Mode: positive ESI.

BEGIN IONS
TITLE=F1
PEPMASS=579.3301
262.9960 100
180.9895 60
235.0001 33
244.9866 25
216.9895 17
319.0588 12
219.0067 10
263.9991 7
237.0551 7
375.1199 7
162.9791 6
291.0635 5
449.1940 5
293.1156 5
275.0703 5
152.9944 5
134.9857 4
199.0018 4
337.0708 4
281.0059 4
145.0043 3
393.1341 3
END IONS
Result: C28H52O10P+; most likely C28H51O10P as [M+H]+. No structure assigned. This scan alone may not settle the call. tR 8.3 min.
Possible structures for C28H51O10P [M+H]+ (probability): 13% CCCCOC(=O)CC(C(=O)OCCCC)P(=O)(OCCCC)C(CC(=O)OCCCC)C(=O)OCCCC (in silico) | 87% not listed
Peak assignments: 449.1940 C20H34O9P+ (C8H18O lost) | 244.9866 C8H6O7P+ | 235.0001 C7H8O7P+ | 216.9895 C7H6O6P+ | 180.9895 C4H6O6P+ | 162.9791 C4H4O5P+ | 152.9944 C3H6O5P+ | 134.9857 C3H4O4P+

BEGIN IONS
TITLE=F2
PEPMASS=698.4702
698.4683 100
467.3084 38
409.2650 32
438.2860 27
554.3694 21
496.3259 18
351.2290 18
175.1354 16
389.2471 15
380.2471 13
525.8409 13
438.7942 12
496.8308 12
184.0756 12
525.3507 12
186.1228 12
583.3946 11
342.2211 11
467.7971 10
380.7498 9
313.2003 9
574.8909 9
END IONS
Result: Tentative composition C38H69NO8P+. This scan alone may not settle the call. tR 9.1 min.

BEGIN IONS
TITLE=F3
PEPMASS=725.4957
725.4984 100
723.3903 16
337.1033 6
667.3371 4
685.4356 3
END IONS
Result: Tentative composition C39H75KO7P+. Another ion of the same compound would help confirm this. tR 9.4 min.

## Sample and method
Source: Homo sapiens
Instrument: maXis
Treatment: after probiotic supplement
Clinical group: pregnant
Material: vaginal swab
Method: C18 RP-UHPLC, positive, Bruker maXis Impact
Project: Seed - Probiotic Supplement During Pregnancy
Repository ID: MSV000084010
